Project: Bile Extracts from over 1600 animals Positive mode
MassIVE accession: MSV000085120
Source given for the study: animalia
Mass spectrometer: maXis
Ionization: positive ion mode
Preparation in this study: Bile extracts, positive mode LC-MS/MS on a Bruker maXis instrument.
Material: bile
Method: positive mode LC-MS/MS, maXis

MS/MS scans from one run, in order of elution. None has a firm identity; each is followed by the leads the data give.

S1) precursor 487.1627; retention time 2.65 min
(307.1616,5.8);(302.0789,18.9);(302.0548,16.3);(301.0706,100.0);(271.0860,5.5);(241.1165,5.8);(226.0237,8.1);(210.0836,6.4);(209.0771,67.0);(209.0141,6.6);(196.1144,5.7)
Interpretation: Formula candidates: C23H27N4O6S+ (100% of fragment height). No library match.

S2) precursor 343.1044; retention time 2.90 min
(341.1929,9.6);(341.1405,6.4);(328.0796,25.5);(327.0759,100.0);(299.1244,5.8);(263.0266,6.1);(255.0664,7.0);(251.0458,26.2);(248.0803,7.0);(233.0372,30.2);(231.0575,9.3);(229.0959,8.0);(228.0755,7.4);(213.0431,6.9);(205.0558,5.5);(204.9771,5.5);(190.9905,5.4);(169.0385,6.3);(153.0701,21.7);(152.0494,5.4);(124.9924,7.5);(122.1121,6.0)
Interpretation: Formula candidates: C14H20N2O6P+ (81% of fragment height). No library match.

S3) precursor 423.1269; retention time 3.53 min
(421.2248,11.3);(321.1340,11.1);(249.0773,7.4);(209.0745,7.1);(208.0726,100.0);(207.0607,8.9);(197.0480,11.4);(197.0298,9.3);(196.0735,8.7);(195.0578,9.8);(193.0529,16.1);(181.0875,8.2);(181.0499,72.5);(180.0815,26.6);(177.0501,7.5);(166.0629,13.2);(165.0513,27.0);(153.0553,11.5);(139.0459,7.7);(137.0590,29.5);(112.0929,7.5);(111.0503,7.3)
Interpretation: C20H23O10+; most likely C20H22O10 as [M+H]+. No structure assigned. A better scan would help confirm this. (p = 0.91).
Fragment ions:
  137.0590 C8H9O2+
  153.0553 C8H9O3+
  181.0499 C9H9O4+
  197.0298 C5H9O8+
  249.0773 C13H13O5+
  321.1340 C17H21O6+
Possible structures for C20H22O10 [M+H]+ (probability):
  COc1cc(C(=O)C(CO)Oc2c(OC)cc(C(=O)O)cc2OC)cc(OC)c1O 0.42
  something else 0.58

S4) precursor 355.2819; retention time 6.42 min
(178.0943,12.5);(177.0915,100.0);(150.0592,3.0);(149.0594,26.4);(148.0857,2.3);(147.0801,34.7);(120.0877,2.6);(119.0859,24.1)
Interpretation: Formula candidates: C21H39O4+ (70% of fragment height). If right, neutral C21H38O4, [M+H]+. If C21H39O4+: fragments: 177.0915 C11H13O2+, 149.0594 C9H9O2+, 147.0801 C10H11O+, 119.0859 C9H11+. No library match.

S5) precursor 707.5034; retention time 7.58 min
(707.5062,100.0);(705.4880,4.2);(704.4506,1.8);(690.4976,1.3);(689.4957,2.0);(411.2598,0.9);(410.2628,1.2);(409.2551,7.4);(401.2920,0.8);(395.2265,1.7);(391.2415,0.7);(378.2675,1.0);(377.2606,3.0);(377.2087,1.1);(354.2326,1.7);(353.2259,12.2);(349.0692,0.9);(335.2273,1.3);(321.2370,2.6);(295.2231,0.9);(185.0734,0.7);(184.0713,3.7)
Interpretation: Precursor loses H2O to 689.4957. Formula candidates: C36H71N2O11+ (95% of fragment height). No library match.

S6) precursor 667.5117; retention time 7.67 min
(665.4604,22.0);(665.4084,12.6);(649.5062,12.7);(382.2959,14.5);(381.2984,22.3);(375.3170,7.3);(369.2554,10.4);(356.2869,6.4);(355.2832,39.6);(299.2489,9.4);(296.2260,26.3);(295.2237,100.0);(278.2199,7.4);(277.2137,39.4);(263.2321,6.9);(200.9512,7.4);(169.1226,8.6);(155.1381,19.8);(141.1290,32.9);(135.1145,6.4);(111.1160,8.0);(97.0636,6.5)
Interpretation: Ion formula probably C39H71O8+. (p = 0.81).
Fragment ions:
  97.0636 C6H9O+
  111.1160 C8H15+
  169.1226 C10H17O2+
  277.2137 C18H29O2+
  295.2237 C18H31O3+
  355.2832 C21H39O4+
  381.2984 C23H41O4+
  649.5062 C39H69O7+ loss of H2O

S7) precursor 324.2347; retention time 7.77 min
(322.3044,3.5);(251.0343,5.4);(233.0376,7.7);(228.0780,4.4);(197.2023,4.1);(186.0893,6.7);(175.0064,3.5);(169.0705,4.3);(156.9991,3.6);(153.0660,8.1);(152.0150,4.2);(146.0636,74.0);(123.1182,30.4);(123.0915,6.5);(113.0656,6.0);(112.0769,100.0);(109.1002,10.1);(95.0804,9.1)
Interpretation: Ion formula probably C19H34NOS+. (p = 0.51).
Fragment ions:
  109.1002 C8H13+
  112.0769 C6H10NO+
  123.1182 C9H15+
  146.0636 C6H12NOS+

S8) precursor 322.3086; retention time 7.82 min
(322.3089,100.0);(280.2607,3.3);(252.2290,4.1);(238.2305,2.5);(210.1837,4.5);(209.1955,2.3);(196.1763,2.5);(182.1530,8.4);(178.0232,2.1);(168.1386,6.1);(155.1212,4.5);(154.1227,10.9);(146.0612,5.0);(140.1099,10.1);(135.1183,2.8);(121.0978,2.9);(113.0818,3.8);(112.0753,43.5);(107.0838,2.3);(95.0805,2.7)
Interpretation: Ion formula probably C21H40NO+. (p = 0.60).
Fragment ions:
  107.0838 C8H11+
  112.0753 C6H10NO+
  154.1227 C9H16NO+
  168.1386 C10H18NO+
  182.1530 C11H20NO+
  210.1837 C13H24NO+
  280.2607 C18H34NO+ loss of C3H6
  322.3089 C21H40NO+ (precursor)

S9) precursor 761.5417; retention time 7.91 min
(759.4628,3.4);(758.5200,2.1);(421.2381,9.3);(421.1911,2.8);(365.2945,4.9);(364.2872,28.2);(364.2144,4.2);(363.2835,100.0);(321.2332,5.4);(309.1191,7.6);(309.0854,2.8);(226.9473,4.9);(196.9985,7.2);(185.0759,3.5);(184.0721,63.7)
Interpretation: A weak lead: PC 32:3;O, C40H74NO9P, [M+NH4]+. (p = 0.52).
Fragment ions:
  184.0721 C5H15NO4P+
  196.9985 C8H6O4P+
  421.2381 C20H38O7P+

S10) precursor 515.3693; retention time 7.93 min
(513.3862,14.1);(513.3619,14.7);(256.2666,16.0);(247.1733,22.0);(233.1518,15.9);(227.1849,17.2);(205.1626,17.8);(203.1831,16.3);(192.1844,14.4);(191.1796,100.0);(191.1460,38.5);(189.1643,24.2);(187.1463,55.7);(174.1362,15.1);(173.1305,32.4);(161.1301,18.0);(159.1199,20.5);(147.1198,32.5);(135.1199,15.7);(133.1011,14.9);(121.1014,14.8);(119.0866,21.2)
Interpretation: C32H51O5+; most likely C32H50O5 as [M+H]+. No structure assigned. A better scan would help confirm this. (p = 0.80).
Fragment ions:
  119.0866 C9H11+
  121.1014 C9H13+
  133.1011 C10H13+
  173.1305 C13H17+
  187.1463 C14H19+
  189.1643 C14H21+
  191.1796 C14H23+
  233.1518 C15H21O2+
Possible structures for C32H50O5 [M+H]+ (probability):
  COC(=O)C12CCC(C(C)=O)C1C1CCC3C4(C)CCC(OC(C)=O)C(C)(C)C4CCC3(C)C1(C)CC2 0.12
  something else 0.88

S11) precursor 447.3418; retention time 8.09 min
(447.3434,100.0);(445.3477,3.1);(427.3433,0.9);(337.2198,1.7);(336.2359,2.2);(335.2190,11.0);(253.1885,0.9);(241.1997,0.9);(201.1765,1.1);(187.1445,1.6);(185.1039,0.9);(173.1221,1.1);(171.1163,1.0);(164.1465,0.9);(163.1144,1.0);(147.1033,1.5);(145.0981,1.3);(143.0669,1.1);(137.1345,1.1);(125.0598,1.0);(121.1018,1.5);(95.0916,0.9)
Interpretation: Small ions: 121.1018 C9H13+. Formula candidates: C23H47N2O6+ (51% of fragment height). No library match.

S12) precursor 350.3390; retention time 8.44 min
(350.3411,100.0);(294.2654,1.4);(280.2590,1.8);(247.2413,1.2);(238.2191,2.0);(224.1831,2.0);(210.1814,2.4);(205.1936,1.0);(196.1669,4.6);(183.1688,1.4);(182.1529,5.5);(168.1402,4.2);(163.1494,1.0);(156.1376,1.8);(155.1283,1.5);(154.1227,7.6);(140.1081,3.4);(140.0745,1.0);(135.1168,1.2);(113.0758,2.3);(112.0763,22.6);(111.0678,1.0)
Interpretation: Probably FA 18:1 amide of piperidine, C23H43NO, as [M+H]+. (p = 0.83).
Fragment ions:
  112.0763 C6H10NO+
  135.1168 C10H15+
  140.1081 C8H14NO+
  154.1227 C9H16NO+
  156.1376 C9H18NO+
  163.1494 C12H19+
  182.1529 C11H20NO+
  205.1936 C15H25+
  247.2413 C18H31+
  350.3411 C23H44NO+ (precursor)

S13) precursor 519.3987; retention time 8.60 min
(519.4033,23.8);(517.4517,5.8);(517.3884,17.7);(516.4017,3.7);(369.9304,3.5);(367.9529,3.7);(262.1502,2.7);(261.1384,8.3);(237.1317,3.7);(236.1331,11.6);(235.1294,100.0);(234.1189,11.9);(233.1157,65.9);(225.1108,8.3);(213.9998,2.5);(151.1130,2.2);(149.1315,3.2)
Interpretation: Formula candidates: C27H55N2O7+ (73% of fragment height). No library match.

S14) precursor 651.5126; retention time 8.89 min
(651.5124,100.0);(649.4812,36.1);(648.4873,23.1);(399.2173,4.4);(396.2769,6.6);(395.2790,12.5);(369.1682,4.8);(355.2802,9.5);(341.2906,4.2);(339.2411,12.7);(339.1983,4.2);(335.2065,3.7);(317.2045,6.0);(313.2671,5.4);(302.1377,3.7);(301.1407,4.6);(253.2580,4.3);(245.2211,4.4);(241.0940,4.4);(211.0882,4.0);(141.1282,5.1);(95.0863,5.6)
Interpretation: Ion formula probably C39H71O7+. Another ion of the same compound would help confirm this.

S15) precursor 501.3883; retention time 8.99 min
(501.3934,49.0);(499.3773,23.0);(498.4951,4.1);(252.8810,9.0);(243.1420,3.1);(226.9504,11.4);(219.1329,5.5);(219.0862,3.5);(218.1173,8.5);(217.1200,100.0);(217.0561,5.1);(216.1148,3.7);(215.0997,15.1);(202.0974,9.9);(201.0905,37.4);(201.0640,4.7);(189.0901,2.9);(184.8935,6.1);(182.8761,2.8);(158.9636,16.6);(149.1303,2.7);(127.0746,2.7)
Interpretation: Ion formula probably C30H54NaO4+. A better scan would help confirm this.

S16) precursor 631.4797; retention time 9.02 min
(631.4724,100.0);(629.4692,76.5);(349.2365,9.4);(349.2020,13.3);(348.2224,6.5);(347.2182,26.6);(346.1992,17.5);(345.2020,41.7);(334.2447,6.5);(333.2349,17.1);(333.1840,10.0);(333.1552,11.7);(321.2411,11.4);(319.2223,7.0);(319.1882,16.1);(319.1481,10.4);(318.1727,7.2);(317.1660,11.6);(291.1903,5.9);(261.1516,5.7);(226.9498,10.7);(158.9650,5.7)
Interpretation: Ion formula probably C37H66NaO6+.

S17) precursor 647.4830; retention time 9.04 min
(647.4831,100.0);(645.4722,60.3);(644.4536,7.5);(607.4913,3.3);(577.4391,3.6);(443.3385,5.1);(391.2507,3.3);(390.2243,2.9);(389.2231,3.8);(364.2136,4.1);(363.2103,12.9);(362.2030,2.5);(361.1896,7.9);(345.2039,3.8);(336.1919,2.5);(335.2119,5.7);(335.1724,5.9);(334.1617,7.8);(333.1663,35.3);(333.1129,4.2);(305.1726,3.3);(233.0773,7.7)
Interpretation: Ion formula probably C37H68NaO7+. Another ion of the same compound would help confirm this.

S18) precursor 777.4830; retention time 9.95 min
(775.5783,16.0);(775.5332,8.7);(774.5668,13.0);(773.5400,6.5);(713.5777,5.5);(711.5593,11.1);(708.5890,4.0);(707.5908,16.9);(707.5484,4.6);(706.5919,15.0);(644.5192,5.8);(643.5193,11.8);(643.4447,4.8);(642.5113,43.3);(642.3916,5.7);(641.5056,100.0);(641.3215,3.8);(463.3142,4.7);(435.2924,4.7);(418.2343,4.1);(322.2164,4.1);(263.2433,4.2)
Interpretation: Ion formula probably C42H75KO8P+. Another ion of the same compound would help confirm this. (p = 0.60)

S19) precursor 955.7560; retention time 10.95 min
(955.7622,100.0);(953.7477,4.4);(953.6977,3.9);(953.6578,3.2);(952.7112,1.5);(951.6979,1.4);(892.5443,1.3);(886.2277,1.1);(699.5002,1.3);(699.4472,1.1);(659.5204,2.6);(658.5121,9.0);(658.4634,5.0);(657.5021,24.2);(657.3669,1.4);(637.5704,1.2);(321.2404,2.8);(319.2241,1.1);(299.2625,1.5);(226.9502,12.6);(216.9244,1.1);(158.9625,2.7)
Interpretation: Ion formula probably C57H104NaO9+.

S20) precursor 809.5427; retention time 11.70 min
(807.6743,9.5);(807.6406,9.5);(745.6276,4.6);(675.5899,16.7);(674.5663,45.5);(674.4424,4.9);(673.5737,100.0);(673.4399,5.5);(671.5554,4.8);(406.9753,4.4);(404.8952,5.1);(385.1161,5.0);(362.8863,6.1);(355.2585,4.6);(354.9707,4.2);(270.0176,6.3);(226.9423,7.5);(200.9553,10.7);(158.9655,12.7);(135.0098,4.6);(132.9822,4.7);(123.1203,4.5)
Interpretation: Ion formula probably C44H83KO8P+. Another ion of the same compound would help confirm this. (p = 0.86).
Fragment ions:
  200.9553 CH7KO7P+
  675.5899 C43H79O5+

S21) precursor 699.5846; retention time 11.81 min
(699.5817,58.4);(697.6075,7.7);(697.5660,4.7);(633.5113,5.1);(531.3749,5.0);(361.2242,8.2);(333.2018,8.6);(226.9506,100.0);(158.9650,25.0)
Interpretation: Likely inorganic or metal-containing ion. (p = 0.80)
